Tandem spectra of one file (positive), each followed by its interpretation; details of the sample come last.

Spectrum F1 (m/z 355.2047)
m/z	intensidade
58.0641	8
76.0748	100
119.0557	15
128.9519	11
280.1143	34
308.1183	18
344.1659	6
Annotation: Small ions: 76.0748 C3H10NO+, 58.0641 C3H8N+. RT 316 s.

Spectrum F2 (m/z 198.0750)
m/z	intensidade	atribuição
80.0497	8	C5H6N+
81.0354	5
96.0453	15	C5H6NO+
108.0462	12
136.0396	100	C7H6NO2+
154.0511	60	C7H8NO3+
Annotation: Tentative composition C9H12NO4+. (p = 0.68). RT 317 s.

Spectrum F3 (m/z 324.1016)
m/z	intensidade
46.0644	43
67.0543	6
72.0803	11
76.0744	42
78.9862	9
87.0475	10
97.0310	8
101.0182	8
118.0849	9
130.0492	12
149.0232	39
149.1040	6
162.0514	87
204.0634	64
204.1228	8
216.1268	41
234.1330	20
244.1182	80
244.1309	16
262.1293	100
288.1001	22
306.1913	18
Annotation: Neutral losses: C6H10O5 to 162.0514. Small ions: 118.0849 C5H12NO2+, 76.0744 C3H10NO+, 72.0803 C4H10N+, 46.0644 C2H8N+. RT 317 s.

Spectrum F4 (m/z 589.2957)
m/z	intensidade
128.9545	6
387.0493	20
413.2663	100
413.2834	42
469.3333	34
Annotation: Ranked ion formulas (unconfirmed): C32H45O10+, score 0.12. Neutral losses: C6H8O6 to 413.2663. RT 317 s.

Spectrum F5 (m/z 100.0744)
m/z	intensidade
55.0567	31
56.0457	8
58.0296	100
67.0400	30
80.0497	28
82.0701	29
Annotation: Unassigned. RT 317 s.

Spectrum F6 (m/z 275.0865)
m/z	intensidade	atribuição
82.0287	5	C4H4NO+
84.0432	100	C4H6NO+
85.0271	43	C4H5O2+
95.0589	4	C5H7N2+
101.0682	10
128.9513	11
130.0480	69	C5H8NO3+
146.0429	12	C5H8NO4+
155.1010	7
156.0278	4	C6H6NO4+
184.0605	32	C8H10NO4+
212.0595	13
230.0637	6	C9H12NO6+
258.0657	48
Annotation: Ion C10H15N2O7+, likely [M+H]+ of C10H14N2O7; structure open. (p = 0.79). RT 318 s.

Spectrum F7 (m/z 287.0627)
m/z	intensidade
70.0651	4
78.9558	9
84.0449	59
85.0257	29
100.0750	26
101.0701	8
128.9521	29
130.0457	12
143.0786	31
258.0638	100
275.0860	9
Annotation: Small ions: 101.0701 C4H9N2O+, 84.0449 C4H6NO+. Often a marker: 84.0449 (glutamate or glutamine fragment); isomers are possible. RT 318 s.

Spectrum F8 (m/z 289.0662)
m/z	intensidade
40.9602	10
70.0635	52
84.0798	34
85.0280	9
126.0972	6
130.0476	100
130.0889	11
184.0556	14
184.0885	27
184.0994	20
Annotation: Small ions: 84.0798 C5H10N+, 70.0635 C4H8N+. Often a marker: 84.0798 (lysine or pipecolate immonium), 70.0635 (proline immonium); isomers are possible. RT 318 s.

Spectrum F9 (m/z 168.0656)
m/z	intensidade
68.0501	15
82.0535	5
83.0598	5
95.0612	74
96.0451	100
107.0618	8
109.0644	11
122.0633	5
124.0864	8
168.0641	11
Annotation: Small ions: 95.0612 C5H7N2+, 68.0501 C4H6N+. RT 318 s.

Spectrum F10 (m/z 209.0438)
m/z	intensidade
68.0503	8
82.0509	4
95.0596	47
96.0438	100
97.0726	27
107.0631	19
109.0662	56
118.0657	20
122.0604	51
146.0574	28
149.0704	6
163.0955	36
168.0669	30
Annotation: Small ions: 109.0662 C7H9O+. RT 318 s.

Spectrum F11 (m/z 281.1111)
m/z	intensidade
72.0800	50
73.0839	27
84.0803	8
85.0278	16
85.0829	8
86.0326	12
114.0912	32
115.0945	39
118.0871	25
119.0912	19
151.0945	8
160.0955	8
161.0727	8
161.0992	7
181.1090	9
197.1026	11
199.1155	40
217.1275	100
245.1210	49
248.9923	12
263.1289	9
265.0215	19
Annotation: Small ions: 118.0871 C5H12NO2+, 84.0803 C5H10N+, 72.0800 C4H10N+. RT 318 s.

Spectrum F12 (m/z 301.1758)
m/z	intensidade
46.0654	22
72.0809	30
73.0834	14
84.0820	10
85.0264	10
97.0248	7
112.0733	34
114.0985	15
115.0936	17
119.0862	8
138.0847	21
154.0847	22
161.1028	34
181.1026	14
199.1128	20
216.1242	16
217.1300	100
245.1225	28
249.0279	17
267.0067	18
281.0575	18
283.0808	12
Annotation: Small ions: 84.0820 C5H10N+, 72.0809 C4H10N+, 46.0654 C2H8N+. RT 318 s.

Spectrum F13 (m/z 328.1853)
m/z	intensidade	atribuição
85.0280	13	C4H5O2+
120.0813	44	C8H10N+
132.0798	36	C9H10N+
134.0937	11
137.0988	28
161.0678	15
162.0920	19	C10H12NO+
166.0842	31	C9H12NO2+
169.0391	10
182.0931	11
208.0972	17	C11H14NO3+
220.1367	16
221.0808	18	C12H13O4+
228.1045	12
238.1468	23
246.1050	9	C9H16N3O5+
246.1204	13
264.1221	100	C14H18NO4+
266.1385	33	C14H20NO4+
292.1120	16
292.1248	28
310.1336	14
Annotation: Tentative composition C15H26N3O5+. The call may need more than this one scan. (p = 0.51). RT 318 s.

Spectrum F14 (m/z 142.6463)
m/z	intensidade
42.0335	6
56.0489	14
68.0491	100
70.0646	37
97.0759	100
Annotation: Unassigned. RT 319 s.

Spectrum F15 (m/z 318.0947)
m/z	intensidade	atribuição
70.0625	9
71.0699	4
72.0833	10
114.1028	12
143.0308	78
156.0782	29
182.0789	100	C9H12NO3+
198.0687	5
239.1010	20
285.0484	39
302.1284	9
318.0923	9	C11H21KNO7+ (precursor)
Annotation: Ion C11H21KNO7+, likely [M+K]+ of C11H21NO7; structure open. Another ion of the same compound would help confirm this. (p = 0.82). RT 320 s.

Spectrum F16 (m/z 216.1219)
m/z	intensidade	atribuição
44.0507	11	C2H6N+
55.0514	14
56.0477	75	C3H6N+
69.0310	16
70.0654	51	C4H8N+
72.0802	17	C4H10N+
74.0603	100	C3H8NO+
84.0459	13	C4H6NO+
84.0794	69	C5H10N+
87.0545	85
95.0648	14
99.0508	39
115.0488	57
125.0650	11
139.0887	34
140.0807	17
142.0937	29
170.0570	32
170.0873	38
198.0849	21
198.1532	14
216.1230	21	C10H18NO4+ (precursor)
Annotation: Tentative composition C10H18NO4+. Possibly formed in the source. (p = 0.55). RT 320 s.

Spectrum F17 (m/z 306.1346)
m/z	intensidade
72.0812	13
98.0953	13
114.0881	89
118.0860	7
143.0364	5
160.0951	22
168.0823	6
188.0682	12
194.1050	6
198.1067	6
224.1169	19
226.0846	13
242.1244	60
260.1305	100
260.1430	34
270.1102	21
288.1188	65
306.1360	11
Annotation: Neutral losses: CH2O2 to 260.1305. Small ions: 118.0860 C5H12NO2+, 98.0953 C6H12N+, 72.0812 C4H10N+. RT 320 s.

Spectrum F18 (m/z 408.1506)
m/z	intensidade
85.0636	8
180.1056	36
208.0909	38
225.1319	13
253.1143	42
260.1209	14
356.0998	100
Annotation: Ranked ion formulas (unconfirmed): C20H21F3N3O3+, score 0.16. RT 320 s.

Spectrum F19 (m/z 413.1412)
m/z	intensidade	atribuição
120.0670	6
136.0619	39	C5H6N5+ protonated adenine
162.0403	52
219.0737	10
281.1015	100
396.1244	17
Annotation: [M+H]+ of C15H20N6O8, probably N6-Threonylcarbamoyladenosine, CC(O)C(NC(=O)Nc1ncnc2c1ncn2C1OC(CO)C(O)C1O)C(=O)O. Class: Purine nucleosides. (p = 0.75). RT 321 s.
Ranked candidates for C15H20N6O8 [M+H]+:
  75% N6-Threonylcarbamoyladenosine, CC(O)C(NC(=O)Nc1ncnc2c1ncn2C1OC(CO)C(O)C1O)C(=O)O
  25% none of these

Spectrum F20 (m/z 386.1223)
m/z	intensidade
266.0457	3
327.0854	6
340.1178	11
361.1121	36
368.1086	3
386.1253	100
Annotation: Ranked ion formulas (unconfirmed): C20H20NO7+, score 0.84. Top candidate: [M+H]+ of C20H19NO7. Under C20H20NO7+: main product ions: 368.1086 C20H18NO6+, 340.1178 C19H18NO5+, 327.0854 C18H15O6+, 266.0457 C15H8NO4+. Neutral losses: CH2O2 to 340.1178. RT 321 s.

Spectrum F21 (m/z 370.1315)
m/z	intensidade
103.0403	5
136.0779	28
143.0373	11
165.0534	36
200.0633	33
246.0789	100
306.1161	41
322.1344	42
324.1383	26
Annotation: Neutral losses: CH2O2 + H2O to 306.1161. RT 322 s.

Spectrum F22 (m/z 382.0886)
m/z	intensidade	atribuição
145.0684	11
147.0901	45
154.0858	54	C8H12NO2+
182.0809	100	C9H12NO3+
262.0529	5	C9H12NO8+
Annotation: Ion C15H21KNO8+, likely [M+K]+ of C15H21NO8; structure open. Class: Carboxylic acids and derivatives. Another ion of the same compound would help confirm this. (p = 0.88). RT 322 s.

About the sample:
Preparation in this study: UPLC-QTOF-MS of vinegar, positive mode.
Study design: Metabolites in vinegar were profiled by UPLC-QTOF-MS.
Run type: pooled QC
Method: positive mode UPLC-QTOF
Title: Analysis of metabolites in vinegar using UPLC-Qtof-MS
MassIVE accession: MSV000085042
